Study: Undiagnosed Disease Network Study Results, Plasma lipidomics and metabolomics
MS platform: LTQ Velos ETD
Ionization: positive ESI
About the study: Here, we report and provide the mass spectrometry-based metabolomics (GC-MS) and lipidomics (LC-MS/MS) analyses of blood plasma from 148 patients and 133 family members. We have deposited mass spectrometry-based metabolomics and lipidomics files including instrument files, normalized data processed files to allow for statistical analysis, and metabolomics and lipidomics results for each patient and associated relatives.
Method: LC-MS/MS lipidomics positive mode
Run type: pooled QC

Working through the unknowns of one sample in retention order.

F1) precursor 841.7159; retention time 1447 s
- Big peaks, 25-100%: 184.087 823.805
- Mid-size peaks, 5-25%: 782.700 781.723
- Small peaks, 0-5%: 717.726 [C47H93N2O2+ (C2H5O4P lost)] 812.407 824.662 780.890
Likely the lipid SM 44:2;O2 (C49H97N2O6P, [M+H]+). A better scan would help confirm this.

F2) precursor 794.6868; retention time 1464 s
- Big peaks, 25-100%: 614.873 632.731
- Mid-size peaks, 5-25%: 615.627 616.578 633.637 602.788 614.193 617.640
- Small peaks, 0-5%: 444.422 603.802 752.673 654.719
Composition C48H92NO7+; not identified further. A better scan would help confirm this. Some main peaks are unassigned, so the spectrum may be mixed.

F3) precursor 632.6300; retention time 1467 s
- Big peaks, 25-100%: 264.269 [C18H34N+] 265.272
- Mid-size peaks, 5-25%: 282.280 [C18H36NO+] 252.269 [C17H34N+] 614.624 [C42H80NO+ (H2O lost)] 266.285 [C18H36N+] 283.283
- Small peaks, 0-5%: 253.273 632.639 [C42H82NO2+ precursor] 613.613 284.293 368.390 95.086 121.101
Likely the lipid Cer 42:1;O2 (C42H83NO3, [M+H-H2O]+).

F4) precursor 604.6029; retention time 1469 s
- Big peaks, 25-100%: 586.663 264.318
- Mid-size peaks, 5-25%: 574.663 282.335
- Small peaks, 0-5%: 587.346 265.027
Tentative composition C40H78NO2+. A better scan would help confirm this. Some main peaks are unassigned, so the spectrum may be mixed.

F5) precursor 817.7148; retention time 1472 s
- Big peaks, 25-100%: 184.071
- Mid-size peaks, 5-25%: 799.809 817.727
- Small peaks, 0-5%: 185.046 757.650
Tentative composition C47H98N2O6P+. A better scan would help confirm this.

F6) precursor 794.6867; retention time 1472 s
- Big peaks, 25-100%: 614.634 264.260 632.647
- Mid-size peaks, 5-25%: 616.602 [C41H78NO2+ (C7H14O5 lost)]
- Small peaks, 0-5%: 669.677 [C43H89O4+ (C5H3NO3 lost)] 602.649 368.392 670.666 444.343 776.822 264.889 282.292
Likely formula C48H93NO8 ([M+H-H2O]+, ion C48H92NO7+). Class: Sphingolipids. A better scan would help confirm this.

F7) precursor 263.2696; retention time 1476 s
- Big peaks, 25-100%: 132.138 [C7H18NO+ (C7H17NO lost)]
- Mid-size peaks, 5-25%: 104.992
Tentative composition C14H35N2O2+.

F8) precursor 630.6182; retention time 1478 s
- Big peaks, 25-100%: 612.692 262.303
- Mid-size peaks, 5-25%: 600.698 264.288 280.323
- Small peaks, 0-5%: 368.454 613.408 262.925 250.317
Tentative composition C42H80NO2+. A better scan would help confirm this. Some main peaks are unassigned, so the spectrum may be mixed.

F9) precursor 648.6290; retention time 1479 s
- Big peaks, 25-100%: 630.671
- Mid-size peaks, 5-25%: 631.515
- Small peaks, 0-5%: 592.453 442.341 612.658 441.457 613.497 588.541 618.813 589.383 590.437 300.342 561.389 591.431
Composition C42H82NO3+; not identified further. A better scan would help confirm this.

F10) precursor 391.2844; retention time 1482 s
- Big peaks, 25-100%: 149.023 [C8H5O3+] 150.027
- Mid-size peaks, 5-25%: 97.065 [C6H9O+] 101.059 [C5H9O2+] 374.303
- Small peaks, 0-5%: 99.044 [C5H7O2+] 107.086 [C8H11+] 113.059 [C6H9O2+] 153.173 268.912 388.173 99.865
Tentatively Diisooctyl phthalate, CC(C)CCCCCOC(=O)c1ccccc1C(=O)OCCCCCC(C)C or a related isomer (C24H38O4, [M+H]+). Class: Benzene and substituted derivatives.
Candidates for C24H38O4 [M+H]+, with the chance of each: Dioctyl Phthalate, CCCCCCCCOC(=O)c1ccccc1C(=O)OCCCCCCCC 7%; Diisooctyl phthalate, CC(C)CCCCCOC(=O)c1ccccc1C(=O)OCCCCCC(C)C 7%; Di-n-2-propylpentylphthalate, CCCC(CCC)COC(=O)c1ccccc1C(=O)OCC(CCC)CCC 6%; none of these 80%

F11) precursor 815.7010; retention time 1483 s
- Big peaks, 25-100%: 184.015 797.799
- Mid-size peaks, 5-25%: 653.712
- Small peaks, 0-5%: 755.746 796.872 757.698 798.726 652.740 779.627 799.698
Tentative composition C47H96N2O6P+.

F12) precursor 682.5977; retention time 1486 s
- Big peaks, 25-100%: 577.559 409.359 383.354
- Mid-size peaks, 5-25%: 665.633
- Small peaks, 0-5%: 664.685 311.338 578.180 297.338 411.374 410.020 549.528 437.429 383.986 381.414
Composition C41H80NO6+; not identified further. A better scan would help confirm this.

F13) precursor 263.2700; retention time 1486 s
- Big peaks, 25-100%: 132.138 [C7H18NO+ (C7H17NO lost)]
- Small peaks, 0-5%: 104.992 146.154 245.227 245.152
Tentative composition C14H35N2O2+.

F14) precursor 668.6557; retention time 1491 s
- Big peaks, 25-100%: 650.646 [C42H84NO3+ (H2O lost)] 311.295 [C20H39O2+] 283.264 [C18H35O2+] 300.290 [C18H38NO2+] 282.280 [C18H36NO+] 264.269 [C18H34N+]
- Mid-size peaks, 5-25%: 318.301 [C18H40NO3+] 632.636 [C42H82NO2+ (2 H2O lost)] 368.389 [C24H50NO+] 651.650 265.253 [C18H33O+] 312.299 284.267
- Small peaks, 0-5%: 252.269 [C17H34N+]
Likely the lipid Cer 42:0;O3 (C42H85NO4, [M+H]+).

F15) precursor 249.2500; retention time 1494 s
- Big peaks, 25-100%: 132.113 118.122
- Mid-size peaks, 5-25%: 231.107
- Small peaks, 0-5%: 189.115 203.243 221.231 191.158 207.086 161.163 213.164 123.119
Formula: undetermined. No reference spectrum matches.

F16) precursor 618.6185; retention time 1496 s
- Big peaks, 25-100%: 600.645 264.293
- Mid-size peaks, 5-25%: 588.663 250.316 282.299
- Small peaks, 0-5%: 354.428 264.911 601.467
Tentative composition C41H80NO2+. A better scan would help confirm this. Some main peaks are unassigned, so the spectrum may be mixed.

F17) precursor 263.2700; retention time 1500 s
- Big peaks, 25-100%: 132.139 [C7H18NO+ (C7H17NO lost)]
- Small peaks, 0-5%: 104.992 146.155 245.227 245.153
Tentative composition C14H35N2O2+.

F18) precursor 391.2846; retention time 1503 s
- Big peaks, 25-100%: 149.024 [C8H5O3+] 150.027
- Mid-size peaks, 5-25%: 97.065 [C6H9O+] 374.274 109.065 [C7H9O+] 374.344
- Small peaks, 0-5%: 237.818 342.075 136.077 168.841 327.950 176.189 290.208 335.031
Likely formula C24H38O4 ([M+H]+, ion C24H39O4+). Class: Benzene and substituted derivatives.
Candidates for C24H38O4 [M+H]+, with the chance of each: Dioctyl Phthalate, CCCCCCCCOC(=O)c1ccccc1C(=O)OCCCCCCCC 5%; Diisooctyl phthalate, CC(C)CCCCCOC(=O)c1ccccc1C(=O)OCCCCCC(C)C 5%; Di-n-2-propylpentylphthalate, CCCC(CCC)COC(=O)c1ccccc1C(=O)OCC(CCC)CCC 4%; none of these 86%

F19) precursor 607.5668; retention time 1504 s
- Big peaks, 25-100%: 607.568 [C39H75O4+ precursor] 95.086 [C7H11+]
- Mid-size peaks, 5-25%: 109.101 [C8H13+] 97.101 [C7H13+] 123.117 [C9H15+] 267.269 [C18H35O+] 111.117 [C8H15+] 137.133 [C10H17+]
- Small peaks, 0-5%: 249.259 [C18H33+] 151.149 [C11H19+] 268.273 268.300 125.133 [C9H17+] 96.089
Composition C39H75O4+; not identified further.

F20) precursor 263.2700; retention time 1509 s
- Big peaks, 25-100%: 132.139 [C7H18NO+ (C7H17NO lost)]
- Small peaks, 0-5%: 104.992 146.154 245.227 245.154
Tentative composition C14H35N2O2+.

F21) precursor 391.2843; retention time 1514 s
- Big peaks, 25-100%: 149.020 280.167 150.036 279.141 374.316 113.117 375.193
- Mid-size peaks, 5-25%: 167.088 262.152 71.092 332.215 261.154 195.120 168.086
Tentative composition C24H39O4+. Some main peaks are unassigned, so the spectrum may be mixed.

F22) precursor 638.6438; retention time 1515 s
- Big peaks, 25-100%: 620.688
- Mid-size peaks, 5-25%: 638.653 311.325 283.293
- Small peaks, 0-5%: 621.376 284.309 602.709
Composition C41H84NO3+; not identified further. A better scan would help confirm this. Some main peaks are unassigned, so the spectrum may be mixed.

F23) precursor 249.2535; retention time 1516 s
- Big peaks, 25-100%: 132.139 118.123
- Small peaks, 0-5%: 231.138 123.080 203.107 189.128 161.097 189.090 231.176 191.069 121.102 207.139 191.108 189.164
Small ions: 132.139 C7H18NO+, 118.123 C6H16NO+. Formula: undetermined. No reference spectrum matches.

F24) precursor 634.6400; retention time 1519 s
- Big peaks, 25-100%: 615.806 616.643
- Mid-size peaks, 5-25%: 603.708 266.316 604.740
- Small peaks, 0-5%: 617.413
Composition C42H82NO2+; not identified further. What was isolated is the M+2 isotope of that ion.

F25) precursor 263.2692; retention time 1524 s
- Big peaks, 25-100%: 132.139 [C7H18NO+ (C7H17NO lost)]
- Small peaks, 0-5%: 146.154 104.992
Tentative composition C14H35N2O2+.

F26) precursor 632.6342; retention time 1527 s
- Big peaks, 25-100%: 614.623 [C42H80NO+ (H2O lost)] 264.288
- Mid-size peaks, 5-25%: 602.653 282.269
- Small peaks, 0-5%: 368.444 615.277 265.016 252.306
Likely the lipid Cer 42:1;O2 (C42H83NO3, [M+H-H2O]+). A better scan would help confirm this.

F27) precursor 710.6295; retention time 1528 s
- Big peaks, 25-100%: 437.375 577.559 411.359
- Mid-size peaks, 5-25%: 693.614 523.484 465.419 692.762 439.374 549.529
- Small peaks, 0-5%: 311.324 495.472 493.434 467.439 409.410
Composition C43H84NO6+; not identified further. A better scan would help confirm this.

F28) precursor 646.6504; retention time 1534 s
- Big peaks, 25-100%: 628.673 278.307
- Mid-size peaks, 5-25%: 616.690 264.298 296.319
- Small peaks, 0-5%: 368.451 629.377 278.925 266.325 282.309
Tentative composition C43H84NO2+. A better scan would help confirm this. Some main peaks are unassigned, so the spectrum may be mixed.

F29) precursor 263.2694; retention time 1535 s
- Big peaks, 25-100%: 132.139 [C7H18NO+ (C7H17NO lost)]
- Small peaks, 0-5%: 146.154 104.992 245.226 245.154
Tentative composition C14H35N2O2+.
